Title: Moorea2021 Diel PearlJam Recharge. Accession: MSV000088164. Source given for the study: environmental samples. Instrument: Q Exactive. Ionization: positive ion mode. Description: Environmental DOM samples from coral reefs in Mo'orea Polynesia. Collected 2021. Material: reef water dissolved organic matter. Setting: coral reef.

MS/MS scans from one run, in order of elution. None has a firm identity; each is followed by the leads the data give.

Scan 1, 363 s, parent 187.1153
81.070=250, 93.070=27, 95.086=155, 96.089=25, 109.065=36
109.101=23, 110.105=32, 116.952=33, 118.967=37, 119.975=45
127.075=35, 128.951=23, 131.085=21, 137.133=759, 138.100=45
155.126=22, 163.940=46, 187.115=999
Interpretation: C10H19OS+; most likely C10H18OS as [M+H]+. No structure assigned. Confidence 0.88.
Peak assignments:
81.070 = C6H9+
95.086 = C7H11+ (C3H8OS lost)
109.065 = C7H9O+ (C3H10S lost)
137.133 = C10H17+ (H2OS lost)
187.115 = C10H19OS+ precursor
Ranked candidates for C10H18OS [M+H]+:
1,7,7-trimethyl-2-sulfanyloxybicyclo[2.2.1]heptane, CC1(C)C2CCC1(C)C(OS)C2 (9%)
2-hydroxysulfanyl-1,7,7-trimethylbicyclo[2.2.1]heptane, CC1(C)C2CCC1(C)C(SO)C2 (9%)
something else (82%)

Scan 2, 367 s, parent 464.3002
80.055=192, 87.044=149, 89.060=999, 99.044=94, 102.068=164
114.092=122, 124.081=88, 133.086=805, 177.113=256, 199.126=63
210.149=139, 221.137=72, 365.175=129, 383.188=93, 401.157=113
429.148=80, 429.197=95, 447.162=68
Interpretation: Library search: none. Candidate ion formulas, none certain: C26H42NO6+ 0.31. Low-mass fragments fit 133.086 C6H13O3+, 114.092 C6H12NO+, 99.044 C5H7O2+, 89.060 C4H9O2+, 87.044 C4H7O2+. Possible markers: 133.086 (polyethylene glycol unit), 89.060 (polyethylene glycol unit).

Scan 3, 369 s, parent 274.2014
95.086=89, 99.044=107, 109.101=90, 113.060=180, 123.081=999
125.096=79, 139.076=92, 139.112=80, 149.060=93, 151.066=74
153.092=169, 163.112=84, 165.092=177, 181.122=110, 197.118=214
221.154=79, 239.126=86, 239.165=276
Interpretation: C14H28NO4+; most likely C14H24O4 as [M+NH4]+. No structure assigned. Confidence 0.88.
Peak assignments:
95.086 = C7H11+
99.044 = C5H7O2+
109.101 = C8H13+
113.060 = C6H9O2+
123.081 = C8H11O+
125.096 = C8H13O+
139.076 = C8H11O2+
139.112 = C9H15O+
149.060 = C9H9O2+
163.112 = C11H15O+
181.122 = C11H17O2+ (C3H11NO2 lost)
197.118 = C11H17O3+ (C3H11NO lost)
221.154 = C14H21O2+ (2 H2O + NH3 lost)
239.165 = C14H23O3+ (H2O + NH3 lost)

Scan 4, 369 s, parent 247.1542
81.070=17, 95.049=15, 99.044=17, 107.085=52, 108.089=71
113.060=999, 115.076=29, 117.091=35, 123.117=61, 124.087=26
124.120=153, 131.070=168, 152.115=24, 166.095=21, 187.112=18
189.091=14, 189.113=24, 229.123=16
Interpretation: C12H23O5+; most likely C12H22O5 as [M+H]+. No structure assigned. Confidence 0.82.
Peak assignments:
107.085 = C8H11+
113.060 = C6H9O2+
123.117 = C9H15+
131.070 = C6H11O3+

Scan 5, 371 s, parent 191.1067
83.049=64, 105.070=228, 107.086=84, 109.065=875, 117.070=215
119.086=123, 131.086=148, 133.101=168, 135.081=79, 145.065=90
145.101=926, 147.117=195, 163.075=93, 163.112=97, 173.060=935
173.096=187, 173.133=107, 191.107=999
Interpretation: The ion is C12H15O2+. Confidence 1.00.
Peak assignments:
83.049 = C5H7O+
105.070 = C8H9+ (C4H6O2 lost)
107.086 = C8H11+ (C4H4O2 lost)
109.065 = C7H9O+ (C5H6O lost)
117.070 = C9H9+ (C3H6O2 lost)
119.086 = C9H11+ (C3H4O2 lost)
131.086 = C10H11+ (C2H4O2 lost)
133.101 = C10H13+ (C2H2O2 lost)
135.081 = C9H11O+ (C3H4O lost)
145.065 = C10H9O+ (C2H6O lost)
145.101 = C11H13+ (CH2O2 lost)
147.117 = C11H15+ (CO2 lost)
163.075 = C10H11O2+ (C2H4 lost)
163.112 = C11H15O+ (CO lost)
173.096 = C12H13O+ (H2O lost)
191.107 = C12H15O2+ precursor

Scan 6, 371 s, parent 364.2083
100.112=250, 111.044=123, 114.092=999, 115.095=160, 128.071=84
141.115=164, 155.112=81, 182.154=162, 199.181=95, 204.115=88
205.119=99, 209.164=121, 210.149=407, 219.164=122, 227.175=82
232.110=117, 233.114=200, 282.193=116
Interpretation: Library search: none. Candidate ion formulas, none certain: C15H30N3O7+ 0.37. Low-mass fragments fit 128.071 C6H10NO2+, 114.092 C6H12NO+, 111.044 C6H7O2+, 100.112 C6H14N+.

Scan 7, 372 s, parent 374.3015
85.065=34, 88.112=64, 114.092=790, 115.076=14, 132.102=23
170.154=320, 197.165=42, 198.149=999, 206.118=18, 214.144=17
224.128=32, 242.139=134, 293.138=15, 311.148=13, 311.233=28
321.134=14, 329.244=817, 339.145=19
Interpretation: Tentative composition C19H40N3O4+. Confidence 0.55.
Peak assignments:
88.112 = C5H14N+
114.092 = C6H12NO+
170.154 = C10H20NO+
197.165 = C11H21N2O+
198.149 = C11H20NO2+
329.244 = C17H33N2O4+ (C2H7N lost)

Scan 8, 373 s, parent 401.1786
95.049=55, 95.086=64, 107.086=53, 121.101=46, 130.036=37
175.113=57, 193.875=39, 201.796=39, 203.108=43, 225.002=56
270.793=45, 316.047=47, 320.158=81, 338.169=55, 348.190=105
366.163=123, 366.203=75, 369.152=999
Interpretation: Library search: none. No formula scored well. Precursor loses CH4O to 369.152. Low-mass fragments fit 107.086 C8H11+, 95.086 C7H11+, 95.049 C6H7O+.

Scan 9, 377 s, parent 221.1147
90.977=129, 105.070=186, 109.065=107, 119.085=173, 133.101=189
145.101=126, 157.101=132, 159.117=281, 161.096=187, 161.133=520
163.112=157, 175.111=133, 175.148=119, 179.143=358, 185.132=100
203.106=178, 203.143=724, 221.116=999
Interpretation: The ion is C11H18NaO3+. This ion alone may not settle the call.

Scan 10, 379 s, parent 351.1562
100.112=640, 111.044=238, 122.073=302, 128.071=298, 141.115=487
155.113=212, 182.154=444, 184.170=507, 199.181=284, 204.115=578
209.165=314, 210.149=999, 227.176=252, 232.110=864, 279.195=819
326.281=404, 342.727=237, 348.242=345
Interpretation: Tentative composition C18H27N2OS2+. A better scan would help confirm this. Much of the strong signal is not assigned to this ion.

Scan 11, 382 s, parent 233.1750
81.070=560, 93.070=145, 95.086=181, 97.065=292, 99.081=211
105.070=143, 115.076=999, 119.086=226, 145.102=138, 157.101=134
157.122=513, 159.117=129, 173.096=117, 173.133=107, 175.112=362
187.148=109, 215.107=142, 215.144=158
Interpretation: C12H25O4+; most likely C12H24O4 as [M+H]+. No structure assigned. Confidence 0.86.
Peak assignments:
81.070 = C6H9+
93.070 = C7H9+
95.086 = C7H11+
97.065 = C6H9O+
99.081 = C6H11O+
105.070 = C8H9+
115.076 = C6H11O2+
119.086 = C9H11+
145.102 = C11H13+ (CH12O4 lost)
157.122 = C9H17O2+ (C3H8O2 lost)

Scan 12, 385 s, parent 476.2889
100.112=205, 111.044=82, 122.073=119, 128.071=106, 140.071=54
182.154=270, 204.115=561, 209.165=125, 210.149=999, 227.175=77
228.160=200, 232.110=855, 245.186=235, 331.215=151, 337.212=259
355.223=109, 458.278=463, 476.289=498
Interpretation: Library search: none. Candidate ion formulas, none certain: C27H39N3NaO3+ 0.25. Precursor loses H2O to 458.278. Low-mass fragments fit 140.071 C7H10NO2+, 128.071 C6H10NO2+, 111.044 C6H7O2+, 100.112 C6H14N+.

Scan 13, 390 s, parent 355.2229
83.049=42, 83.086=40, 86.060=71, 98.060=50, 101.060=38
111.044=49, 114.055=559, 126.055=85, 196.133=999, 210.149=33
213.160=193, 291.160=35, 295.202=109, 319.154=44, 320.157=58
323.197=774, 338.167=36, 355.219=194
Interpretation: C18H31N2O5+; most likely C18H30N2O5 as [M+H]+. No structure assigned. Confidence 0.76.
Peak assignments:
83.049 = C5H7O+
83.086 = C6H11+
86.060 = C4H8NO+
98.060 = C5H8NO+
111.044 = C6H7O2+
114.055 = C5H8NO2+
126.055 = C6H8NO2+
196.133 = C11H18NO2+
213.160 = C11H21N2O2+
295.202 = C16H27N2O3+ (C2H4O2 lost)
323.197 = C17H27N2O4+ (CH4O lost)
355.219 = C18H31N2O5+ precursor

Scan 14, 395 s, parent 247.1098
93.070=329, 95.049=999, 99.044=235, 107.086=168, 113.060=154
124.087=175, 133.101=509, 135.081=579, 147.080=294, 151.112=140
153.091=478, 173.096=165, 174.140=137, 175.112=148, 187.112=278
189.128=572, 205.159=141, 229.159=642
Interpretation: C13H15N2O3+; most likely C13H14N2O3 as [M+H]+. No structure assigned. Confidence 0.82.
Peak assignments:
93.070 = C7H9+
95.049 = C6H7O+
99.044 = C5H7O2+
107.086 = C8H11+
113.060 = C6H9O2+
133.101 = C10H13+
135.081 = C9H11O+
147.080 = C10H11O+
151.112 = C10H15O+ (C3N2O2 lost)
153.091 = C9H13O2+ (C4H2N2O lost)
173.096 = C12H13O+ (CH2N2O2 lost)
175.112 = C12H15O+ (CN2O2 lost)

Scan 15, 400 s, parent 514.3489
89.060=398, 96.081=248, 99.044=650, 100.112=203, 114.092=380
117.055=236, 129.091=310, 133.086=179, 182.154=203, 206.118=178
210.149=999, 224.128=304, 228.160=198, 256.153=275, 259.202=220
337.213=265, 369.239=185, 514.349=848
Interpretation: Tentatively COC(=O)CCCCCNC(=O)CCCCCNC(=O)CCCCCNC(=O)CCCCC(=O)OC or a related isomer (C26H47N3O7, [M+H]+). Class: Fatty Acyls. Confidence 0.51.
Peak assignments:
96.081 = C6H10N+
99.044 = C5H7O2+
100.112 = C6H14N+
114.092 = C6H12NO+
117.055 = C5H9O3+
129.091 = C7H13O2+
182.154 = C11H20NO+
206.118 = C12H16NO2+
210.149 = C12H20NO2+
224.128 = C12H18NO3+
228.160 = C12H22NO3+
259.202 = C13H27N2O3+
337.213 = C18H29N2O4+
369.239 = C19H33N2O5+
514.349 = C26H48N3O7+ precursor
Ranked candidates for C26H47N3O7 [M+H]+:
COC(=O)CCCCCNC(=O)CCCCCNC(=O)CCCCCNC(=O)CCCCC(=O)OC (27%)
something else (73%)

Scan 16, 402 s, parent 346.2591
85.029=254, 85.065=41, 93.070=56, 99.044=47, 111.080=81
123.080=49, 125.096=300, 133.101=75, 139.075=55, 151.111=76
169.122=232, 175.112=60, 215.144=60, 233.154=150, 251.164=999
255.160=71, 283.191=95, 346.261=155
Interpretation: C18H36NO5+; most likely C18H32O5 as [M+NH4]+. No structure assigned. Confidence 0.84.
Peak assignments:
85.029 = C4H5O2+
85.065 = C5H9O+
93.070 = C7H9+
99.044 = C5H7O2+
111.080 = C7H11O+
123.080 = C8H11O+
125.096 = C8H13O+
133.101 = C10H13+
139.075 = C8H11O2+
151.111 = C10H15O+
169.122 = C10H17O2+
175.112 = C12H15O+
215.144 = C15H19O+
233.154 = C15H21O2+
251.164 = C15H23O3+ (C3H13NO2 lost)
283.191 = C16H27O4+ (C2H9NO lost)
346.261 = C18H36NO5+ precursor

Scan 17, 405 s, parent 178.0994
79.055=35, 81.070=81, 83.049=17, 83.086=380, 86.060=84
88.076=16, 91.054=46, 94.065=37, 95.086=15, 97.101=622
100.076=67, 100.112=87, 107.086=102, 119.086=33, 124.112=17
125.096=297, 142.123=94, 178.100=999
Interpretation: Tentatively 8-chlorooctanamide, NC(=O)CCCCCCCCl (C8H16ClNO, [M+H]+). Class: Fatty Acyls. Confidence 0.64.
Peak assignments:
79.055 = C6H7+ (C2H10ClNO lost)
81.070 = C6H9+ (C2H8ClNO lost)
83.086 = C6H11+ (C2H6ClNO lost)
86.060 = C4H8NO+ (C4H9Cl lost)
97.101 = C7H13+ (CH4ClNO lost)
100.076 = C5H10NO+ (C3H7Cl lost)
100.112 = C6H14N+ (C2H3ClO lost)
142.123 = C8H16NO+ (HCl lost)
178.100 = C8H17ClNO+ precursor
Ranked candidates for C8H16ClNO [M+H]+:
8-chlorooctanamide, NC(=O)CCCCCCCCl (64%)
something else (36%)

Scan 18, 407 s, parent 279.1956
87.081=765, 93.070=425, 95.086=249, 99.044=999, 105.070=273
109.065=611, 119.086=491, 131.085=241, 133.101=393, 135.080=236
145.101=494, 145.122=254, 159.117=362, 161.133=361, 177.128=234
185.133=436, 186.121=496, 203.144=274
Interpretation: C17H27O3+; most likely C17H26O3 as [M+H]+. No structure assigned. Confidence 0.85.
Peak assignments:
87.081 = C5H11O+
93.070 = C7H9+
95.086 = C7H11+
99.044 = C5H7O2+
105.070 = C8H9+
109.065 = C7H9O+
119.086 = C9H11+
131.085 = C10H11+
133.101 = C10H13+
135.080 = C9H11O+
145.101 = C11H13+
145.122 = C8H17O2+
159.117 = C12H15+
161.133 = C12H17+
177.128 = C12H17O+
185.133 = C14H17+ (C3H10O3 lost)
203.144 = C14H19O+ (C3H8O2 lost)

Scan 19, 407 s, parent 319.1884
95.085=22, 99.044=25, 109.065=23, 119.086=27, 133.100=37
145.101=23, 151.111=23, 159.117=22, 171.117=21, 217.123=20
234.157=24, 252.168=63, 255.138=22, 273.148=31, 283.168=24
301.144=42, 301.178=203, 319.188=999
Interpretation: C17H28NaO4+; most likely C17H28O4 as [M+Na]+. No structure assigned. Confidence 0.76.
Peak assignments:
95.085 = C7H11+
99.044 = C5H7O2+
109.065 = C7H9O+
119.086 = C9H11+
133.100 = C10H13+
145.101 = C11H13+
151.111 = C10H15O+
159.117 = C12H15+
171.117 = C13H15+
217.123 = C14H17O2+
301.178 = C17H26NaO3+ (H2O lost)
319.188 = C17H28NaO4+ precursor

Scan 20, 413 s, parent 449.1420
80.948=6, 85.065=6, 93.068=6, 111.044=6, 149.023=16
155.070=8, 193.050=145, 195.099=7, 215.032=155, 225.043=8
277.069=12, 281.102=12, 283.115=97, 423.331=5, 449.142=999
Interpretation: C20H26NaO10+; most likely C20H26O10 as [M+Na]+. No structure assigned. Confidence 0.84.
Peak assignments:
85.065 = C5H9O+
149.023 = C8H5O3+
155.070 = C8H11O3+
193.050 = C10H9O4+
195.099 = C9H16NaO3+
215.032 = C10H8NaO4+
277.069 = C12H14NaO6+
281.102 = C14H17O6+
283.115 = C12H20NaO6+
449.142 = C20H26NaO10+ precursor
Ranked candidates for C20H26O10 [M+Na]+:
O=C(O)CCCCC(=O)OCCOCCOCCOC(=O)c1ccc(C(=O)O)cc1 (in silico) (12%)
something else (88%)

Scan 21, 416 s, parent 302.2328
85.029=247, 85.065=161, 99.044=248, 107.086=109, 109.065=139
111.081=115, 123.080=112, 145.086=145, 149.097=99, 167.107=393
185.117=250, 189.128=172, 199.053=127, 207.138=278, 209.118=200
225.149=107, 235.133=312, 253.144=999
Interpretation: Tentative composition C16H32NO4+. A better scan would help confirm this. Confidence 0.73.
Peak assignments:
85.029 = C4H5O2+
85.065 = C5H9O+
99.044 = C5H7O2+
107.086 = C8H11+
109.065 = C7H9O+
111.081 = C7H11O+
123.080 = C8H11O+
145.086 = C7H13O3+
149.097 = C10H13O+
185.117 = C10H17O3+
189.128 = C13H17O+
207.138 = C13H19O2+ (C3H13NO2 lost)
225.149 = C13H21O3+ (C3H11NO lost)

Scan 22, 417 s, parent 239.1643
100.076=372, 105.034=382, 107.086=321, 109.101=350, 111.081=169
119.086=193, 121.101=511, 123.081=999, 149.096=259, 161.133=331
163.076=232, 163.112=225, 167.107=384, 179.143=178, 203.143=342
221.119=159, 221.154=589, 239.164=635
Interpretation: C14H23O3+; most likely C14H22O3 as [M+H]+. No structure assigned. Confidence 0.71.
Peak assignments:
105.034 = C7H5O+
107.086 = C8H11+
109.101 = C8H13+
111.081 = C7H11O+
119.086 = C9H11+
121.101 = C9H13+
123.081 = C8H11O+
149.096 = C10H13O+ (C4H10O2 lost)
161.133 = C12H17+ (C2H6O3 lost)
163.112 = C11H15O+ (C3H8O2 lost)
167.107 = C10H15O2+ (C4H8O lost)
179.143 = C12H19O+ (C2H4O2 lost)
203.143 = C14H19O+ (2 H2O lost)
221.154 = C14H21O2+ (H2O lost)
239.164 = C14H23O3+ precursor

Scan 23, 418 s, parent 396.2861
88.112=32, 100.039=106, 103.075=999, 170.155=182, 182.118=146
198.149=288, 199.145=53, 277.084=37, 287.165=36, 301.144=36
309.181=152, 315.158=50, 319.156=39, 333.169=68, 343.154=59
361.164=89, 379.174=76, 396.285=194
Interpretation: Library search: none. Candidate ion formulas, none certain: C21H38N3O4+ 0.70. Top candidate: [M+H]+ of C21H37N3O4. Assuming C21H38N3O4+: peaks explained: 309.181 C16H25N2O4+, 199.145 C10H19N2O2+, 198.149 C11H20NO2+, 182.118 C10H16NO2+, 170.155 C10H20NO+, 103.075 C5H11O2+, 100.039 C4H6NO2+.

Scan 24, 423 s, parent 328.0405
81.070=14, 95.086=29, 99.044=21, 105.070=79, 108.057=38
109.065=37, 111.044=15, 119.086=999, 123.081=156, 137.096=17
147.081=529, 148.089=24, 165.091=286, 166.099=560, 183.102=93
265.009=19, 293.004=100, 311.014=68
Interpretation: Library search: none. Candidate ion formulas, none certain: C14H15ClNO4S+ 0.44. Precursor loses H2O + NH3 to 293.004. Low-mass fragments fit 123.081 C8H11O+, 119.086 C9H11+, 105.070 C8H9+.

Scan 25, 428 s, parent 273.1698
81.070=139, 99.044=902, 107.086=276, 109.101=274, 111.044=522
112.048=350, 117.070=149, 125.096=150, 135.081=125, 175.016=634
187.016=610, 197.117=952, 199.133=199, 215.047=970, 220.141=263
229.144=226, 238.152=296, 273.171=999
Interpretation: Tentative composition C14H25O5+. This ion alone may not settle the call. Confidence 0.87.
Peak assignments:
81.070 = C6H9+
99.044 = C5H7O2+
107.086 = C8H11+
109.101 = C8H13+
111.044 = C6H7O2+
117.070 = C9H9+
125.096 = C8H13O+
135.081 = C9H11O+
197.117 = C11H17O3+ (C3H8O2 lost)
199.133 = C11H19O3+ (C3H6O2 lost)
229.144 = C12H21O4+ (C2H4O lost)
273.171 = C14H25O5+ precursor
